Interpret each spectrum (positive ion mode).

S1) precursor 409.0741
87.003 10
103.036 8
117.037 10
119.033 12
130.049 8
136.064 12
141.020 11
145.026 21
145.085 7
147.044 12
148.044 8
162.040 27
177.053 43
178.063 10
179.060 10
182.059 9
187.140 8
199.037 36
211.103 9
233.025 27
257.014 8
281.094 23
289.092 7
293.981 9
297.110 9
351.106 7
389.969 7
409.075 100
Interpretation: Ion formula probably C16H18NaO11+. A better scan would help confirm this. RT 1.5 min.

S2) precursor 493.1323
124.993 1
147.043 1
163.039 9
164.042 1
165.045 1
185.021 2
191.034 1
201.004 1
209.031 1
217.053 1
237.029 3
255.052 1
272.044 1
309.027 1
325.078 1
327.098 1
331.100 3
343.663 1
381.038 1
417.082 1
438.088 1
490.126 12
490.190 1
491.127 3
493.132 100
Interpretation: The ion is C21H26NaO12+. RT 1.6 min.

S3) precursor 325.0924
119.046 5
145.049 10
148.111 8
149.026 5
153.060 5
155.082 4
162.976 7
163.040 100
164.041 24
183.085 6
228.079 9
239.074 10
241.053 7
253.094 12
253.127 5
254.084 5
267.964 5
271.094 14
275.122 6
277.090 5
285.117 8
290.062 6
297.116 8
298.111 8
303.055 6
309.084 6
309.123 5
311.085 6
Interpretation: Ion formula probably C15H17O8+. RT 1.6 min.
Assigned peaks: 145.049 = C6H9O4+; 163.040 = C9H7O3+

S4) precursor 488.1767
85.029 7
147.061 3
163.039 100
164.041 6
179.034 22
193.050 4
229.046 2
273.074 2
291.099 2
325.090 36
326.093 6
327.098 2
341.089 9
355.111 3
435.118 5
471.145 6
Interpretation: Tentatively CC1OC(OCC2OC(Oc3ccc4ccc(=O)oc4c3)C(O)C(O)C2O)C(O)C(O)C1O or a related isomer (C21H26O12, [M+NH4]+). Likely class: Coumarins and derivatives. RT 1.6 min.
Assigned peaks: 85.029 = C4H5O2+; 163.039 = C9H7O3+; 179.034 = C9H7O4+; 193.050 = C10H9O4+; 325.090 = C15H17O8+
Structure candidates for C21H26O12 [M+NH4]+, most likely first: CC1OC(OCC2OC(Oc3ccc4ccc(=O)oc4c3)C(O)C(O)C2O)C(O)C(O)C1O, p=50%; something else, p=50%

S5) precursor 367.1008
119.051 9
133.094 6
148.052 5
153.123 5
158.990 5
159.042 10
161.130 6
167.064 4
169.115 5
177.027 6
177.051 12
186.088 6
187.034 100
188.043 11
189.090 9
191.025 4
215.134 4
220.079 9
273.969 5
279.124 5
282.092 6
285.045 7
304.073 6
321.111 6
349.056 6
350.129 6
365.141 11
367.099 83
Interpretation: Ion formula probably C15H20NaO9+. A better scan would help confirm this. RT 1.5 min.

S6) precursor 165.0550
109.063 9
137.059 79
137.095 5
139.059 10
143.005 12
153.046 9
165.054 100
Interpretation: Ion formula probably C9H9O3+. RT 1.5 min.
Assigned peaks: 109.063 = C7H9O+ (loss of C2O2); 137.059 = C8H9O2+ (loss of CO); 165.054 = precursor

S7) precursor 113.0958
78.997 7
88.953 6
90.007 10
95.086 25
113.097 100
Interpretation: C7H13O+; most likely C7H12O as [M+H]+. No structure assigned. RT 1.6 min.
Assigned peaks: 95.086 = C7H11+ (loss of H2O); 113.097 = precursor
Structure candidates for C7H12O [M+H]+, most likely first: 2-methylcyclohexanone, CC1CCCCC1=O, p=25%; 5-Methyl-5-hexen-2-one, C=C(C)CCC(C)=O, p=5%; 1,3-dimethylcyclopent-3-en-1-ol, CC1=CCC(C)(O)C1, p=4%; something else, p=66%

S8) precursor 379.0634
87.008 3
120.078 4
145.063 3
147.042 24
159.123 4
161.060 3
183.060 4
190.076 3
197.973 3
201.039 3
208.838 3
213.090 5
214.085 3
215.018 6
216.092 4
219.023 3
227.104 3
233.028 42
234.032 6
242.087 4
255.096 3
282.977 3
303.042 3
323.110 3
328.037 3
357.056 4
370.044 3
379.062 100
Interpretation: Ion formula probably C15H16NaO10+. RT 1.6 min.
Assigned peaks: 87.008 = C3H3O3+; 145.063 = C8H10NaO+; 147.042 = C7H8NaO2+; 161.060 = C10H9O2+; 201.039 = C8H9O6+; 379.062 = precursor
Structure candidates for C15H16O10 [M+Na]+, most likely first: Coumaroyl + C6H9O8, O=C(C=Cc1ccc(O)cc1)OC(C(=O)O)C(O)C(O)C(O)C(=O)O, p=21%; something else, p=79%

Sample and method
Source: Citrus sinensis
Acquired on: maXis 4G
Preparation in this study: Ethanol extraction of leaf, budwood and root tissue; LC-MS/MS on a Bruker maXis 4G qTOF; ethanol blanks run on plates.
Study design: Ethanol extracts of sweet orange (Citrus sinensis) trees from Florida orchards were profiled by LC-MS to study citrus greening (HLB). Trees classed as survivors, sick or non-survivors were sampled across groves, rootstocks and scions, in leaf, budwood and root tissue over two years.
Run details: extract: ethanol; disease rating: 3.5; strain: Hamlin scion; setting: orchard grove; genotype: rootstock Swingle; material: Roots; health: Sick
Title: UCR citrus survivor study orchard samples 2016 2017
